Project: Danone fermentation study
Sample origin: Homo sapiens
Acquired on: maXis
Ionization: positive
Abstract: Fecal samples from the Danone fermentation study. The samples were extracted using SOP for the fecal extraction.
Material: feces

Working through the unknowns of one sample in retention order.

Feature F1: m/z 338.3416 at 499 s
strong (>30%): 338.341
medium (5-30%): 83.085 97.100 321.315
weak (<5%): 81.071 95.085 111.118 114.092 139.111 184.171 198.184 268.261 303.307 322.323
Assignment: Probably FA 22:1 amide, C22H43NO, as [M+H]+. (p = 0.77).
Assigned peaks: 338.341 precursor; 321.315 C22H41O+ (NH3 lost); 139.111 C9H15O+ (C13H29N lost); 114.092 C6H12NO+; 97.100 C7H13+; 95.085 C7H11+; 83.085 C6H11+; 81.071 C6H9+

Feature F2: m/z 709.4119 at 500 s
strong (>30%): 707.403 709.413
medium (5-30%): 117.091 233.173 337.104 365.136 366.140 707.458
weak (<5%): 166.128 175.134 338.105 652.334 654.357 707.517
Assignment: Fragments with one fitting formula: 117.091 C6H13O2+. Formula: undetermined. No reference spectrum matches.

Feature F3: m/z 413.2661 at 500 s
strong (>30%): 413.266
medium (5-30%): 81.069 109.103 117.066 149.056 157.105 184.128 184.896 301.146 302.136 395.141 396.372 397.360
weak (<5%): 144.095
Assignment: Tentative composition C24H38NaO4+.

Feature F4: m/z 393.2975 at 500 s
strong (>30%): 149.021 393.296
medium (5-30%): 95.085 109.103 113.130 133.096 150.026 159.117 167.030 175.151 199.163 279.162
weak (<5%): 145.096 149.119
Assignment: Tentative composition C22H42NaO4+. (p = 0.68).
Assigned peaks: 393.296 precursor; 167.030 C6H8NaO4+; 159.117 C12H15+; 95.085 C7H11+

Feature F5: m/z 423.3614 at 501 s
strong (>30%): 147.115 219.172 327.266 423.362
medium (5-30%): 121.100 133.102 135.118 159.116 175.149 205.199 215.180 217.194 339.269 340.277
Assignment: Composition C30H47O+; not identified further. This scan alone may not settle the call.

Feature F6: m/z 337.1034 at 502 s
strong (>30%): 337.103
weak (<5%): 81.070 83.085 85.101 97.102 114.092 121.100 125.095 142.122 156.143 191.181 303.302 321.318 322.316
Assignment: Tentative composition C18H18NaO5+. This scan alone may not settle the call.

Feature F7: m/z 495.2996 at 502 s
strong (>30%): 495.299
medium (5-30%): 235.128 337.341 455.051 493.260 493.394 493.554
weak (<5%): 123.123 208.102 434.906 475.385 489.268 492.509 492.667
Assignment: Composition C29H45NaO3P+; not identified further. Another ion of the same compound would help confirm this.

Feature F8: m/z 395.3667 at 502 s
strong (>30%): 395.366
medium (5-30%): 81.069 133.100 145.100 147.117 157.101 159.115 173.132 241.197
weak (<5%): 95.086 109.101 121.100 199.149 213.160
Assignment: Tentative composition C29H47+. Class: Steroids and steroid derivatives. (p = 0.88).
Ranked candidates: 19% Ikshusterol, CCC(CCC(C)C1CCC2C3C(O)C=C4CC(O)CCC4(C)C3CCC12C)C(C)C as [M+H-2H2O]+; 4% Stigmast-4-ene-3,6-diol, CCC(CCC(C)C1CCC2C3CC(O)C4=CC(O)CCC4(C)C3CCC12C)C(C)C as [M+H-2H2O]+; 4% CCC(CCC(C)C1CCC2C3C=CC4=CC=CCC4(C)C3CCC12C)C(C)C as [M+H]+; 73% other
Assigned peaks: 395.366 precursor; 199.149 C15H19+ (C14H28 lost); 173.132 C13H17+; 157.101 C12H13+; 147.117 C11H15+; 145.100 C11H13+; 133.100 C10H13+; 121.100 C9H13+; 109.101 C8H13+; 95.086 C7H11+; 81.069 C6H9+

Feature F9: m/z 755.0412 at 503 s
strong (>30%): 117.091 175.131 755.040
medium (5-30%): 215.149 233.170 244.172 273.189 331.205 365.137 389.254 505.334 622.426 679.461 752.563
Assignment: Fragments with one fitting formula: 117.091 C6H13O2+. Formula: undetermined. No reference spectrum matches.

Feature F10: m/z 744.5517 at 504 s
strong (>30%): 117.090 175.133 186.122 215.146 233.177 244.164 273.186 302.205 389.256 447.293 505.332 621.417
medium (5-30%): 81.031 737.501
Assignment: Formula: undetermined. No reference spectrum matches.

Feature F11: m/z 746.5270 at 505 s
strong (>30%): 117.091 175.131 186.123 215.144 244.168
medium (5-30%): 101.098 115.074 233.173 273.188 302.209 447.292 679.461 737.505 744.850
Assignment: Fragments with one fitting formula: 117.091 C6H13O2+. Formula: undetermined. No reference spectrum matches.

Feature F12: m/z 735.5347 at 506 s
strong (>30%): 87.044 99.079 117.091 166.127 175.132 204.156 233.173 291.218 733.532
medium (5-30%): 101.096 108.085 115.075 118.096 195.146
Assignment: Fragments with one fitting formula: 117.091 C6H13O2+, 115.075 C6H11O2+, 87.044 C4H7O2+. Formula: undetermined. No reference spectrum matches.

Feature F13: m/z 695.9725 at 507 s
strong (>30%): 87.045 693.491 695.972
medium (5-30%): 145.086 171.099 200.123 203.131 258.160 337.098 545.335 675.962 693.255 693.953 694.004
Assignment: Fragments with one fitting formula: 145.086 C7H13O3+, 87.045 C4H7O2+. Formula: undetermined. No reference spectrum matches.

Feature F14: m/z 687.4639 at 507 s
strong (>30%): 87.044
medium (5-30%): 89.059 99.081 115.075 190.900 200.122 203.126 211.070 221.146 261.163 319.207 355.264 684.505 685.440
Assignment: Fragments with one fitting formula: 99.081 C6H11O+, 89.059 C4H9O2+, 87.044 C4H7O2+. Formula: undetermined. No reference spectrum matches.

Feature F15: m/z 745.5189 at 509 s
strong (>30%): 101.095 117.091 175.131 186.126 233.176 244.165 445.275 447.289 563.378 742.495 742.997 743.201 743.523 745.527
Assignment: Fragments with one fitting formula: 117.091 C6H13O2+. Formula: undetermined. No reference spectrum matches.
